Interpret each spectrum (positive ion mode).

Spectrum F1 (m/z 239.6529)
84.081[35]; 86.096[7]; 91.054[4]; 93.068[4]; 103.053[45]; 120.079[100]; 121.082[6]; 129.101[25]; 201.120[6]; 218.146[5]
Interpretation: No formula scored well. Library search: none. Retention time: 102 s.

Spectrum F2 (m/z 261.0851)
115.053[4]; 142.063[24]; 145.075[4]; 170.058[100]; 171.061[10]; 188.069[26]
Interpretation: Tentatively O=C(O)C1Cc2c([nH]c3ccccc23)C(C(=O)O)N1 (C13H12N2O4, [M+H]+). Retention time: 105 s.
Assigned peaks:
  115.053 C9H7+
  142.063 C10H8N+
  145.075 C9H9N2+
  170.058 C11H8NO+ loss of C2H5NO3
  188.069 C11H10NO2+ loss of C2H3NO2
Ranked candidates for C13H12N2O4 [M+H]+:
  O=C(O)C1Cc2c([nH]c3ccccc23)C(C(=O)O)N1 0.59
  other 0.41

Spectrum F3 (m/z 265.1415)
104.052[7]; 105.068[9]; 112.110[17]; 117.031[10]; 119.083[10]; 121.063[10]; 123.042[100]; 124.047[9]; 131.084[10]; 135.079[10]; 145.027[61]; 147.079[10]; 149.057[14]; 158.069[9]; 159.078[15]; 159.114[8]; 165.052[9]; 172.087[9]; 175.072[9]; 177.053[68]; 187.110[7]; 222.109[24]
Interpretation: Tentative composition C15H21O4+. Retention time: 112 s.
Assigned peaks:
  105.068 C8H9+
  117.031 C8H5O+
  119.083 C9H11+
  121.063 C8H9O+
  123.042 C7H7O2+
  131.084 C10H11+
  135.079 C9H11O+
  145.027 C9H5O2+
  147.079 C10H11O+
  149.057 C9H9O2+
  159.078 C11H11O+
  159.114 C12H15+
  165.052 C9H9O3+
  175.072 C11H11O2+ loss of C4H10O2
  177.053 C10H9O3+ loss of C5H12O
  187.110 C13H15O+ loss of C2H6O3

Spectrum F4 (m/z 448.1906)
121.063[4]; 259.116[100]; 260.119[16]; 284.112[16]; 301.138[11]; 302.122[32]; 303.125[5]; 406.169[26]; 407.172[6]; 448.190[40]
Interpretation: Tentatively NC1=NC2NCC(CNc3ccc(C(=O)NC(CCC(=O)O)C(=O)O)cc3)NC2C(=O)N1 (C19H25N7O6, [M+H]+). Likely class: Carboxylic acids and derivatives. Retention time: 113 s.
Assigned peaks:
  121.063 C8H9O+
  302.122 C14H16N5O3+
  406.169 C18H24N5O6+ loss of CH2N2
  448.190 C19H26N7O6+ (precursor)
Ranked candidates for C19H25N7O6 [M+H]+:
  NC1=NC2NCC(CNc3ccc(C(=O)NC(CCC(=O)O)C(=O)O)cc3)NC2C(=O)N1 0.58
  other 0.42

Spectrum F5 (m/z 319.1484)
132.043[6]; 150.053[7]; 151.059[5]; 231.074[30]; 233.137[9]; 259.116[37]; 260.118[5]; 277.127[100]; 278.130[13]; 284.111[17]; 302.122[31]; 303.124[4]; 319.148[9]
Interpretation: Tentative composition C14H19N6O3+. A better scan would help confirm this. Retention time: 117 s.
Assigned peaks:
  132.043 C8H6NO+
  150.053 C8H8NO2+
  151.059 C6H7N4O+
  231.074 C12H11N2O3+ loss of C2H8N4
  233.137 C12H17N4O+ loss of C2H2N2O2
  259.116 C13H15N4O2+ loss of CH4N2O
  277.127 C13H17N4O3+ loss of CH2N2
  284.111 C14H14N5O2+ loss of H2O + NH3
  302.122 C14H16N5O3+ loss of NH3
  319.148 C14H19N6O3+ (precursor)

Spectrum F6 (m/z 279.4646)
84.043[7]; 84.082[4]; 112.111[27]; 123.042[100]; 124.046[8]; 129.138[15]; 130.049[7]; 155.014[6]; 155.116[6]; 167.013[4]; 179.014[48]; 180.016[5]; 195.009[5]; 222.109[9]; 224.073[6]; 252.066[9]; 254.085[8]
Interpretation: No formula scored well. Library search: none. Retention time: 120 s.

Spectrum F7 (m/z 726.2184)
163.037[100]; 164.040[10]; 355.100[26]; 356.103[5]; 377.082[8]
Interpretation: Tentatively Chlorogenic Acid, O=C(C=Cc1ccc(O)c(O)c1)OC1CC(O)(C(=O)O)CC(O)C1O or a related isomer (C16H18O9, [2M+NH4]+). This ion alone may not settle the call. Retention time: 124 s.
Assigned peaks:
  163.037 C9H7O3+
  355.100 C16H19O9+
  377.082 C18H17O9+

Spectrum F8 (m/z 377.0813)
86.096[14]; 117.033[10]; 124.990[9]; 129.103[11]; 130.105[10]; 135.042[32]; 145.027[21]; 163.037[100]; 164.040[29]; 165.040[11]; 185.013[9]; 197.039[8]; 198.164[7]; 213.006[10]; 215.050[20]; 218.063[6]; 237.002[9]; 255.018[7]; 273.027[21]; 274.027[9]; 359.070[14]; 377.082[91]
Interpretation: Precursor loses H2O to 359.070. Low-mass fragments fit 86.096 C5H12N+. Tentative formulas, best first: C13H17N2O11+ (score 0.39, explains 85%); C14H21N2O6S2+ (score 0.21, explains 93%). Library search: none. Retention time: 128 s.

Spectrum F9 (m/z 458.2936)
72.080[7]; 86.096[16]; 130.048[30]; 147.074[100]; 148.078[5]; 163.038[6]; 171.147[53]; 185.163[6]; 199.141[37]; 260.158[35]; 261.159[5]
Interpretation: Tentatively CCC(C)C(NC(=O)C(NC(=O)C(N)C(C)C)C(C)C)C(=O)NC(CCC(N)=O)C(=O)O or a related isomer (C21H39N5O6, [M+H]+). Retention time: 130 s.
Assigned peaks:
  72.080 C4H10N+
  86.096 C5H12N+
  130.048 C5H8NO3+
  147.074 C5H11N2O3+
  163.038 C9H7O3+
  171.147 C9H19N2O+
  185.163 C10H21N2O+
  199.141 C10H19N2O2+
  260.158 C11H22N3O4+
Ranked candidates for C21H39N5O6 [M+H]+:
  CCC(C)C(NC(=O)C(NC(=O)C(N)C(C)C)C(C)C)C(=O)NC(CCC(N)=O)C(=O)O 0.30
  CC(C)CC(NC(=O)C(NC(=O)C(N)C(C)C)C(C)C)C(=O)NC(CCC(N)=O)C(=O)O (in silico) 0.11
  other 0.59

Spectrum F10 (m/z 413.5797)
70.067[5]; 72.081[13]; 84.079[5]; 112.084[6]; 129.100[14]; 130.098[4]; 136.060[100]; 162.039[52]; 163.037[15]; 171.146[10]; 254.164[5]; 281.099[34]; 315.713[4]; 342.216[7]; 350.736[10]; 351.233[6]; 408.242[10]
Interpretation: Low-mass fragments fit 84.079 C5H10N+, 72.081 C4H10N+. No formula scored well. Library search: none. Retention time: 130 s.

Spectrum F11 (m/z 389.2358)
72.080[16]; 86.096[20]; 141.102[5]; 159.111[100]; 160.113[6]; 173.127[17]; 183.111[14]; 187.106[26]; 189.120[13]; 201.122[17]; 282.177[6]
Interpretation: Ion C17H33N4O6+, likely [M+H]+ of C17H32N4O6; structure open. Likely class: Polypeptides. Retention time: 132 s.
Assigned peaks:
  72.080 C4H10N+
  86.096 C5H12N+
  141.102 C7H13N2O+
  159.111 C7H15N2O2+
  173.127 C8H17N2O2+
  183.111 C9H15N2O2+
  187.106 C8H15N2O3+
  189.120 C8H17N2O3+
  201.122 C9H17N2O3+
  282.177 C14H24N3O3+
Ranked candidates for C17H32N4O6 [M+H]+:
  CCC(C)C(NC(=O)C(N)CO)C(=O)NC(C(=O)NC(C)C(=O)O)C(C)C 0.10
  CC(C)CC(N)C(=O)NC(CO)C(=O)NC(C(=O)NC(C)C(=O)O)C(C)C (in silico) 0.05
  CCC(C)C(N)C(=O)NC(CO)C(=O)NC(C(=O)NC(C)C(=O)O)C(C)C (in silico) 0.03
  other 0.82

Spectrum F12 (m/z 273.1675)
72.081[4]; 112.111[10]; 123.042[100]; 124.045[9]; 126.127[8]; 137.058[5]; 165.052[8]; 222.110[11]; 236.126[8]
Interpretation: Low-mass fragments fit 126.127 C8H16N+, 112.111 C7H14N+. No formula scored well. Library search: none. Retention time: 133 s.

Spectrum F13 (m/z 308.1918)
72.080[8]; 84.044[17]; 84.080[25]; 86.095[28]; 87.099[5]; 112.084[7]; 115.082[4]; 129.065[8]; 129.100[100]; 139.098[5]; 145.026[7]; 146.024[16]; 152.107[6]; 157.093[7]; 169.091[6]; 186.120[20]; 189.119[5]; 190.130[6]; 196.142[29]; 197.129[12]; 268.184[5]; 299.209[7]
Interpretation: Low-mass fragments fit 86.095 C5H12N+, 84.080 C5H10N+, 84.044 C4H6NO+, 72.080 C4H10N+. Commonly read as 86.095 (leucine or isoleucine immonium), 84.080 (lysine or pipecolate immonium), 84.044 (glutamate or glutamine fragment), though other structures fit. No formula scored well. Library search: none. Retention time: 134 s.

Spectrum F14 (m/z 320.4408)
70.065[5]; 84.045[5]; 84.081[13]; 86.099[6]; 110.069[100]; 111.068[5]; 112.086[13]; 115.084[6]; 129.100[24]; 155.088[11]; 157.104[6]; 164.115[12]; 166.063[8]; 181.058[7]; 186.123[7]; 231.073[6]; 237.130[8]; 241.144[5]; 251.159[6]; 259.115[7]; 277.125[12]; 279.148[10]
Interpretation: Low-mass fragments fit 115.084 C5H11N2O+, 84.081 C5H10N+, 84.045 C4H6NO+, 70.065 C4H8N+. No formula scored well. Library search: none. Retention time: 135 s.

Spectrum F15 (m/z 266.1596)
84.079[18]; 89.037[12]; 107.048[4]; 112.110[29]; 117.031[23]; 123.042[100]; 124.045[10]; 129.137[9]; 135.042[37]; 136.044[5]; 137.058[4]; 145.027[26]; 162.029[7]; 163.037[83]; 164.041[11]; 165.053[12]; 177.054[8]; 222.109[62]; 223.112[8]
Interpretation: Low-mass fragments fit 129.137 C7H17N2+, 112.110 C7H14N+, 84.079 C5H10N+. Commonly read as 84.079 (lysine or pipecolate immonium), though other structures fit. Tentative formulas, best first: C12H20N5O2+ (score 0.33, explains 78%). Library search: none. Retention time: 135 s.

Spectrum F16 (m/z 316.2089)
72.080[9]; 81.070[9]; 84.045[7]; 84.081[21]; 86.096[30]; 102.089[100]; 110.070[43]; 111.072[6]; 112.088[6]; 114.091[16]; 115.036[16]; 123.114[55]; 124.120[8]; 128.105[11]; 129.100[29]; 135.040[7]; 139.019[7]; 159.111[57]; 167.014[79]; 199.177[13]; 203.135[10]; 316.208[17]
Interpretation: Ion C16H30NO5+, likely [M+H]+ of C16H29NO5; structure open. A better scan would help confirm this. Retention time: 140 s.
Assigned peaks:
  72.080 C4H10N+
  81.070 C6H9+
  84.045 C4H6NO+
  84.081 C5H10N+
  86.096 C5H12N+
  102.089 C5H12NO+
  114.091 C6H12NO+
  115.036 C5H7O3+
  123.114 C9H15+
  128.105 C7H14NO+
  316.208 C16H30NO5+ (precursor)
Ranked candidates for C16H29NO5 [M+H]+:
  COC(=O)CCC(=O)OCCN1C(C)(C)CC(O)CC1(C)C 0.09
  CC1(C)CC(OC(=O)CCCC(=O)O)CC(C)(C)N1CCO (in silico) 0.03
  other 0.88

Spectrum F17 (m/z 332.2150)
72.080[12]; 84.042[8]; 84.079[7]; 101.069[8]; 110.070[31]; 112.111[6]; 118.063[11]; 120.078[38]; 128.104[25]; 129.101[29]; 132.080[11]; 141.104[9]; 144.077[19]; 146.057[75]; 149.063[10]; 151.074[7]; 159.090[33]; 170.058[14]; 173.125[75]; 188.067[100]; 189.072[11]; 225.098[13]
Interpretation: Tentative composition C15H30N3O5+. Retention time: 142 s.
Assigned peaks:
  72.080 C4H10N+
  84.042 C4H6NO+
  84.079 C5H10N+
  101.069 C4H9N2O+
  110.070 C5H8N3+
  112.111 C7H14N+
  118.063 C8H8N+
  132.080 C9H10N+
  146.057 C9H8NO+
  151.074 C9H11O2+
  159.090 C10H11N2+
  170.058 C11H8NO+
  173.125 C8H17N2O2+

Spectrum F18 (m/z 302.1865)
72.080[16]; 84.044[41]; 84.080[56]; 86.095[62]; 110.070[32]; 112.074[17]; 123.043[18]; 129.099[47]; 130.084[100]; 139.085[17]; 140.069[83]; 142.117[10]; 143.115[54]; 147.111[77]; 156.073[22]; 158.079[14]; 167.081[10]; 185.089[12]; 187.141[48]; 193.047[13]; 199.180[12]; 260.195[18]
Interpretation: Low-mass fragments fit 86.095 C5H12N+, 84.080 C5H10N+, 84.044 C4H6NO+, 72.080 C4H10N+. Commonly read as 86.095 (leucine or isoleucine immonium), 84.080 (lysine or pipecolate immonium), 84.044 (glutamate or glutamine fragment), though other structures fit. Tentative formulas, best first: C14H28N3O2S+ (score 0.09, explains 71%). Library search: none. Retention time: 143 s.

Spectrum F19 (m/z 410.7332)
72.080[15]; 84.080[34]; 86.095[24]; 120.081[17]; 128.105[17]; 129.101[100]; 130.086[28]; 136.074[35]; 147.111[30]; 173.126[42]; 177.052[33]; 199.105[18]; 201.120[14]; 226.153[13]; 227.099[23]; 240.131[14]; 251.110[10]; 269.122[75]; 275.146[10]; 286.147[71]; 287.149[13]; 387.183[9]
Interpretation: Low-mass fragments fit 86.095 C5H12N+, 84.080 C5H10N+, 72.080 C4H10N+. Commonly read as 86.095 (leucine or isoleucine immonium), 84.080 (lysine or pipecolate immonium), though other structures fit. No formula scored well. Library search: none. Retention time: 145 s.

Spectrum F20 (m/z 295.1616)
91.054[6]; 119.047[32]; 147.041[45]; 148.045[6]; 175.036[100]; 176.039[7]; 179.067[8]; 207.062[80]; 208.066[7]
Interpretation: The ion is C15H23N2O4+. Retention time: 146 s.
Assigned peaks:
  91.054 C7H7+
  119.047 C8H7O+
  147.041 C9H7O2+
  179.067 C10H11O3+
  207.062 C11H11O4+ loss of C4H12N2

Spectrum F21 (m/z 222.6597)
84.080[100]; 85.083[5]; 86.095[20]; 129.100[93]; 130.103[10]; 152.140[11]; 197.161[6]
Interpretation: No formula scored well. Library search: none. Retention time: 151 s.

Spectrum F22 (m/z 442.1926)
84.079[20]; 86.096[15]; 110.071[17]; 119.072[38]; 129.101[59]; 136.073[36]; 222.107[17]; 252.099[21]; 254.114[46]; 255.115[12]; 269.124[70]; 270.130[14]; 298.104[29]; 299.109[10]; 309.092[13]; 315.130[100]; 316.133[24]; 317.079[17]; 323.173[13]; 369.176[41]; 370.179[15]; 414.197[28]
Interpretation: Ion C23H28N3O6+, likely [M+H]+ of C23H27N3O6; structure open. A better scan would help confirm this. Retention time: 153 s.
Assigned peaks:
  84.079 C5H10N+
  86.096 C5H12N+
  110.071 C5H8N3+
  136.073 C8H10NO+
  222.107 C7H16N3O5+
  252.099 C16H14NO2+
  254.114 C16H16NO2+
  298.104 C17H16NO4+
  315.130 C17H19N2O4+
  317.079 C20H13O4+
  323.173 C20H23N2O2+
  369.176 C21H25N2O4+ loss of C2H3NO2
  414.197 C22H28N3O5+ loss of CO
Ranked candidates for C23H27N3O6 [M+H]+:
  CC(C)C1NC(=O)C(N)Cc2ccc(O)c(c2)Oc2ccc(cc2)CC(C(=O)O)NC1=O (in silico) 0.15
  other 0.85

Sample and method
Organism or sample type: Solanum tuberosum
Instrument: maXis
Preparation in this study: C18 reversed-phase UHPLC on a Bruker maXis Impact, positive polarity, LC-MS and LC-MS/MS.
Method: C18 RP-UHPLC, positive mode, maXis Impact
Data set: Food potato 2018
